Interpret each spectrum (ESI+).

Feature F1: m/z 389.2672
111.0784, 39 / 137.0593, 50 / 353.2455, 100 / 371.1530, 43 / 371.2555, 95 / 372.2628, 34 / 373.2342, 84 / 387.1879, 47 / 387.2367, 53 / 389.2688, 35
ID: Ion C24H37O4+, likely [M+H]+ of C24H36O4; structure open. It comes off at 3.9 min.

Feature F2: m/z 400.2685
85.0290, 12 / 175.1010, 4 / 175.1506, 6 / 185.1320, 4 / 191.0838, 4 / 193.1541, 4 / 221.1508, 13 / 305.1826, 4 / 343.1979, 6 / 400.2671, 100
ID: Tentative composition C21H38NO6+. It comes off at 4.2 min.

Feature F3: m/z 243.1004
105.0685, 9 C8H9+ / 107.0473, 25 / 123.0434, 100 C7H7O2+ / 124.0459, 10 / 133.0646, 95 C9H9O+ / 145.1007, 5 C11H13+ (C4H2O3 lost) / 179.1034, 5 / 191.0062, 7 / 231.0812, 7 / 243.0987, 71 C15H15O3+ (precursor)
ID: Ion C15H15O3+, likely [M+H]+ of C15H14O3; structure open. This scan alone may not settle the call. (p = 0.81). It comes off at 3.9 min.
Structure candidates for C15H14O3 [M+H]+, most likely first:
- 0.31 Equol, Oc1ccc(C2COc3cc(O)ccc3C2)cc1
- 0.04 3-(3-hydroxyphenyl)-3,4-dihydro-2H-1-benzopyran-7-ol, Oc1cccc(C2COc3cc(O)ccc3C2)c1
- 0.65 other

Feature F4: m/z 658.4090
524.4218, 7 / 542.4297, 13 C30H60N3O3S+ / 543.4324, 5 / 560.4402, 68 C33H58N3O4+ (H2O4S lost) / 561.4427, 25 / 562.4444, 4 / 578.4521, 100 C33H60N3O5+ (SO3 lost) / 579.4559, 33 / 580.4602, 11 / 658.4038, 22 C33H60N3O8S+ (precursor)
ID: Tentative composition C33H60N3O8S+. (p = 0.61). It comes off at 3.9 min.
Structure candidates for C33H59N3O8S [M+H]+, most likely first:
- 0.08 CC(=O)NCCCCNCCCNC(=O)CCC(C)C1CCC2C3C(O)CC4CC(OS(=O)(=O)O)CCC4(C)C3CC(O)C12C (in silico)
- 0.04 CC(=O)NCCCNCCCCNC(=O)CCC(C)C1CCC2C3C(O)CC4CC(OS(=O)(=O)O)CCC4(C)C3CC(O)C12C (in silico)
- 0.03 CC(=O)NCCCCNCCCNC(=O)CCC(C)C1CCC2C3C(OS(=O)(=O)O)CC4CC(O)CCC4(C)C3CC(O)C12C (in silico)
- 0.85 other

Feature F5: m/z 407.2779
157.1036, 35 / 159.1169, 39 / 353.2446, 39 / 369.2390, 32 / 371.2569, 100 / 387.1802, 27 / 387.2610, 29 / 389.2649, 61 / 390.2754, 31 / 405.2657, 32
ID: Mass differences fit H2O to 389.2649, 2 H2O to 371.2569, 3 H2O to 353.2446. Fragments with one fitting formula: 159.1169 C12H15+. No confident formula. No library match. It comes off at 3.9 min.

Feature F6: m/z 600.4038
414.3349, 34 C27H44NO2+ / 415.3389, 15 / 432.3483, 11 C24H50NO3S+ / 481.2859, 8 / 485.4063, 12 / 502.4348, 100 C31H56N3O2+ (H2O4S lost) / 503.4360, 44 / 520.4499, 43 / 521.4456, 22 / 600.4013, 78 C31H58N3O6S+ (precursor)
ID: Tentative composition C31H58N3O6S+. Likely class: Steroids and steroid derivatives. (p = 0.58). It comes off at 4.1 min.

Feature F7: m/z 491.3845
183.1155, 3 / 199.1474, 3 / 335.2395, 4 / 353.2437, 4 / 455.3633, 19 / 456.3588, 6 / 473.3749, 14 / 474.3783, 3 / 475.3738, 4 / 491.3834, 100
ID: Tentative composition C29H51N2O4+. This scan alone may not settle the call. It comes off at 3.7 min.

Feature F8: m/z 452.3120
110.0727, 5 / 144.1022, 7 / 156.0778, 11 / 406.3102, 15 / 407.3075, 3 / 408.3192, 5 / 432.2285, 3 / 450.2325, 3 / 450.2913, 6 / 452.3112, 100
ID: Tentative composition C24H42N3O5+. This scan alone may not settle the call. It comes off at 3.9 min.

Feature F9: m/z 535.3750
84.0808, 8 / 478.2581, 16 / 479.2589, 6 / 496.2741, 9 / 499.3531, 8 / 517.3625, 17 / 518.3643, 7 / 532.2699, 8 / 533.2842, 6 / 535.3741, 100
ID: Tentative composition C30H51N2O6+. This scan alone may not settle the call. It comes off at 3.7 min.

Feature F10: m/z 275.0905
121.0651, 68 C8H9O+ / 123.0441, 62 C7H7O2+ / 149.0596, 100 C9H9O2+ / 163.0360, 26 / 165.0671, 15 / 181.0455, 19 / 229.0853, 36 C14H13O3+ (CH2O2 lost) / 239.0640, 17 / 273.0744, 51 / 275.0903, 99 C15H15O5+ (precursor)
ID: Ion C15H15O5+, likely [M+H]+ of C15H14O5; structure open. (p = 0.72). It comes off at 3.7 min.

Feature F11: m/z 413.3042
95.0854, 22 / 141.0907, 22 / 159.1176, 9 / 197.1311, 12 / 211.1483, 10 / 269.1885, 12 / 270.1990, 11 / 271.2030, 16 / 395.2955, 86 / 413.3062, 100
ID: Fragments with one fitting formula: 141.0907 C8H13O2+, 95.0854 C7H11+. No confident formula. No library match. It comes off at 4.2 min.

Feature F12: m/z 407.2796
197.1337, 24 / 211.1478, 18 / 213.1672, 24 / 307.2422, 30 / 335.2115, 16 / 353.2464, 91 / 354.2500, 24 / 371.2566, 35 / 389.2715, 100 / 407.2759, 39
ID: Ion C24H39O5+, likely [M+H]+ of C24H38O5; structure open. It comes off at 4.1 min.

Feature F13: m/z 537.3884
130.0860, 6 C6H12NO2+ / 147.1148, 11 / 229.1533, 4 C11H21N2O3+ / 337.2535, 4 / 483.3577, 34 C30H47N2O3+ (3 H2O lost) / 484.3609, 10 / 501.3655, 22 C30H49N2O4+ (2 H2O lost) / 502.3673, 6 / 519.3782, 10 C30H51N2O5+ (H2O lost) / 537.3900, 100 C30H53N2O6+ (precursor)
ID: Tentatively Lys-CA, CC(CCC(=O)NC(CCCCN)C(=O)O)C1CCC2C3C(O)CC4CC(O)CCC4(C)C3CC(O)C12C (C30H52N2O6, [M+H]+). Likely class: Steroids and steroid derivatives. (p = 0.53). It comes off at 4.1 min.
Structure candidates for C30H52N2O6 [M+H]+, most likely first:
- 0.53 Lys-CA, CC(CCC(=O)NC(CCCCN)C(=O)O)C1CCC2C3C(O)CC4CC(O)CCC4(C)C3CC(O)C12C
- 0.47 other

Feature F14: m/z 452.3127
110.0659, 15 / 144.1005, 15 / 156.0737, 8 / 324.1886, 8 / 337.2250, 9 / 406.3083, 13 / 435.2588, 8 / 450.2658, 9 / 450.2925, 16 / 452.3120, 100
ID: Tentative composition C24H42N3O5+. This scan alone may not settle the call. It comes off at 4.0 min.

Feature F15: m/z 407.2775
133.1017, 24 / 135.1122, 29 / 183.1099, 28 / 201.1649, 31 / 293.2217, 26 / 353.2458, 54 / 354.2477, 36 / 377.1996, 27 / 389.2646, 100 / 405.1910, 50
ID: Mass differences fit H2O to 389.2646, 3 H2O to 353.2458. Fragments with one fitting formula: 135.1122 C5H15N2O2+. No confident formula. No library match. It comes off at 3.8 min.

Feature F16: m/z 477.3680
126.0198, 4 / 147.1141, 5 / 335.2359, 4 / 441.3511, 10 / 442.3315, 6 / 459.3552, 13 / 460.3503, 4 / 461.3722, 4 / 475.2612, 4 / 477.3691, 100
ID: Tentative composition C28H49N2O4+. It comes off at 3.6 min.

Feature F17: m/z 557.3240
423.3356, 4 / 424.3272, 4 / 441.3475, 8 C25H49N2O2S+ / 459.3582, 16 C28H47N2O3+ (H2O4S lost) / 460.3541, 5 / 477.3671, 100 C28H49N2O4+ (SO3 lost) / 478.3693, 28 / 479.3826, 4 / 554.2465, 7 / 557.3247, 9 C28H49N2O7S+ (precursor)
ID: Tentative composition C28H49N2O7S+. (p = 0.66). It comes off at 3.6 min.

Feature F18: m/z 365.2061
148.0747, 34 C9H10NO+ / 150.0551, 38 C8H8NO2+ / 166.0850, 100 C9H12NO2+ / 231.1477, 26 C14H19N2O+ / 238.1071, 67 C12H16NO4+ / 259.1447, 28 / 273.1576, 51 C16H21N2O2+ (C3H8O3 lost) / 291.1753, 65 / 319.1671, 92 / 320.1752, 22
ID: Tentative composition C19H29N2O5+. (p = 0.76). It comes off at 3.6 min.

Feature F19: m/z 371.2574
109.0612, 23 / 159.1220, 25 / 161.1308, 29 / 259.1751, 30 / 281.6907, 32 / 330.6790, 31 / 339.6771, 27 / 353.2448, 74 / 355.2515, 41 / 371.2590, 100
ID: Mass differences fit H2O to 353.2448. Fragments with one fitting formula: 161.1308 C12H17+. No confident formula. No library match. It comes off at 3.9 min.

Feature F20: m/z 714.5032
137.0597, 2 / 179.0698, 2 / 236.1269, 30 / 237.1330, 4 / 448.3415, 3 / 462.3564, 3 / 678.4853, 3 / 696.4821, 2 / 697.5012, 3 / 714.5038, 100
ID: Fragments with one fitting formula: 137.0597 C8H9O2+. Ranked ion formulas (unconfirmed): C39H73NO8P+ (66% of fragment height). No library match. It comes off at 4.0 min.

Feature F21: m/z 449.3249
211.1480, 31 C16H19+ / 212.1532, 16 / 252.1835, 14 / 253.1953, 15 / 270.1995, 15 / 271.2033, 26 C19H27O+ / 395.2915, 72 C27H39O2+ (3 H2O lost) / 413.3019, 100 C27H41O3+ (2 H2O lost) / 414.3043, 23 / 431.3244, 15
ID: Ion formula C27H45O5+; adduct and structure open. This scan alone may not settle the call. (p = 0.95). It comes off at 4.1 min.

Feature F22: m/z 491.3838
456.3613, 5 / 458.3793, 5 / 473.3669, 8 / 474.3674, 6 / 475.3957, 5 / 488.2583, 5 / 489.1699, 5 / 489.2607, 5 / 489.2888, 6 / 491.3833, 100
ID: Tentative composition C29H51N2O4+. This scan alone may not settle the call. It comes off at 3.8 min.

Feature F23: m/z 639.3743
181.0507, 14 / 217.0925, 16 C7H13N4O4+ / 289.1564, 15 C21H21O+ / 301.1546, 20 C17H21N2O3+ / 466.2329, 25 C26H32N3O5+ / 468.2487, 100 C26H34N3O5+ / 593.3289, 59 C33H45N4O6+ (C2H6O lost) / 594.3359, 28 C33H46N4O6+• / 637.3546, 20 / 639.3762, 54 C35H51N4O7+ (precursor)
ID: Ion C35H51N4O7+, likely [M+H]+ of C35H50N4O7; structure open. Likely class: Tetrapyrroles and derivatives. This scan alone may not settle the call. (p = 0.85). It comes off at 4.0 min.

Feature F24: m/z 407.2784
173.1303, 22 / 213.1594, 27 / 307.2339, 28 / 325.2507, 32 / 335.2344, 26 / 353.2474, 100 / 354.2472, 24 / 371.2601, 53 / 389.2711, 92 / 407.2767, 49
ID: Ion formula C24H39O5+; adduct and structure open. It comes off at 4.1 min.

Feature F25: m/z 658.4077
412.3165, 5 / 430.3304, 7 / 542.4339, 12 C30H60N3O3S+ / 543.4298, 5 / 560.4384, 59 C33H58N3O4+ (H2O4S lost) / 561.4434, 24 / 578.4518, 100 C33H60N3O5+ (SO3 lost) / 579.4530, 38 / 580.4564, 5 / 658.4048, 13 C33H60N3O8S+ (precursor)
ID: Tentative composition C33H60N3O8S+. (p = 0.61). It comes off at 3.9 min.
Structure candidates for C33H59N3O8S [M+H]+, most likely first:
- 0.08 CC(=O)NCCCCNCCCNC(=O)CCC(C)C1CCC2C3C(O)CC4CC(OS(=O)(=O)O)CCC4(C)C3CC(O)C12C (in silico)
- 0.04 CC(=O)NCCCNCCCCNC(=O)CCC(C)C1CCC2C3C(O)CC4CC(OS(=O)(=O)O)CCC4(C)C3CC(O)C12C (in silico)
- 0.03 CC(=O)NCCCCNCCCNC(=O)CCC(C)C1CCC2C3C(OS(=O)(=O)O)CC4CC(O)CCC4(C)C3CC(O)C12C (in silico)
- 0.85 other

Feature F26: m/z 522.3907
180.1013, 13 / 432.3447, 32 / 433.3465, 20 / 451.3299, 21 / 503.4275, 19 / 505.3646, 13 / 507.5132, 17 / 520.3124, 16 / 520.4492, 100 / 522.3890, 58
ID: Ion formula C29H52N3O5+; adduct and structure open. This scan alone may not settle the call. It comes off at 4.0 min.

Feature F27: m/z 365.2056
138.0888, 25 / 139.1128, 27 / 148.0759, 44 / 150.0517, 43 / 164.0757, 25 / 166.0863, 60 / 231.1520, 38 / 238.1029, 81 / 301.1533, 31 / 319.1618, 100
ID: Tentative composition C19H29N2O5+. This scan alone may not settle the call. It comes off at 3.7 min.

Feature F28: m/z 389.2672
95.0846, 20 C7H11+ / 169.0972, 20 / 245.1594, 15 / 252.1878, 17 / 335.2349, 18 C24H31O+ (3 H2O lost) / 353.2462, 100 C24H33O2+ (2 H2O lost) / 371.2552, 95 C24H35O3+ (H2O lost) / 372.2595, 29 / 387.2266, 16 / 389.2635, 36 C24H37O4+ (precursor)
ID: Ion C24H37O4+, likely [M+H]+ of C24H36O4; structure open. Likely class: Steroids and steroid derivatives. (p = 0.79). It comes off at 3.9 min.
Structure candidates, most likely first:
- 0.07 3,12-Diketocholanic acid, CC(CCC(=O)O)C1CCC2C3CCC4CC(=O)CCC4(C)C3CC(=O)C12C as [M+H]+
- 0.04 3beta,7alpha,12alpha-Trihydroxychol-5-en-24-oic Acid, CC(CCC(=O)O)C1CCC2C3C(O)C=C4CC(O)CCC4(C)C3CC(O)C12C as [M+H-H2O]+
- 0.04 CC(CCC(=O)O)C1CCC2C3C(O)C(O)C4CC(O)CCC4(C)C3CC(O)C12C as [M+H-2H2O]+
- 0.85 other

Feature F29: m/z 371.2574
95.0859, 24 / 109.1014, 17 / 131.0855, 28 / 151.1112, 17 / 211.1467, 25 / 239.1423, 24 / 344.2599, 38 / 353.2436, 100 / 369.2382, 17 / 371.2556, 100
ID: Tentative composition C24H35O3+. It comes off at 3.9 min.

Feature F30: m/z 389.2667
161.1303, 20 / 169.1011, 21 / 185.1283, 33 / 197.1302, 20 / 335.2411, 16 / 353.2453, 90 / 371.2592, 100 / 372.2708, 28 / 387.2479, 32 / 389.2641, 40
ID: Ion C24H37O4+, likely [M+H]+ of C24H36O4; structure open. It comes off at 3.8 min.

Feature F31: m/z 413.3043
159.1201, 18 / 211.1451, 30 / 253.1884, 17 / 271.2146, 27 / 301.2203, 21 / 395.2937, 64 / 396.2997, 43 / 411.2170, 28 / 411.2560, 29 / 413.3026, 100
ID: Ion C27H41O3+, likely [M+H]+ of C27H40O3; structure open. Much of the strong signal is not assigned to this ion. It comes off at 4.2 min.

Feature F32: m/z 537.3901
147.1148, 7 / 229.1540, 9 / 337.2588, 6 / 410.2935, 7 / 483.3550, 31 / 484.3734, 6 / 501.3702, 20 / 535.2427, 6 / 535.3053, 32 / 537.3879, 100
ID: Tentative composition C30H53N2O6+. It comes off at 4.2 min.

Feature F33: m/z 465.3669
394.3071, 20 C27H40NO+ (H9NO3 lost) / 411.3350, 7 C27H43N2O+ (3 H2O lost) / 412.3197, 17 C27H42NO2+ (2 H2O + NH3 lost) / 429.3465, 16 C27H45N2O2+ (2 H2O lost) / 430.3282, 10 C27H44NO3+ (H2O + NH3 lost) / 446.3656, 8 / 447.3552, 10 C27H47N2O3+ (H2O lost) / 463.2729, 6 / 463.3886, 33 / 465.3682, 100 C27H49N2O4+ (precursor)
ID: Tentative composition C27H49N2O4+. (p = 0.83). It comes off at 4.0 min.

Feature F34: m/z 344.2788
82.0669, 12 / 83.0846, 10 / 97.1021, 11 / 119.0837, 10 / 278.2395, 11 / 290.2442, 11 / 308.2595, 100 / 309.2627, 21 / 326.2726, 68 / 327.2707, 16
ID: Ion formula C19H38NO4+; adduct and structure open. It comes off at 3.7 min.

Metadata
Source: Mus musculus
Instrument: maXis
Study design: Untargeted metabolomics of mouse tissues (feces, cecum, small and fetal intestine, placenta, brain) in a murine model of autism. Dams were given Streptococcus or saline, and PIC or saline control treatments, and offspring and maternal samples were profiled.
Treatment: Streptococcus with saline
Material: feces
Dataset: CalTech murine model autism study
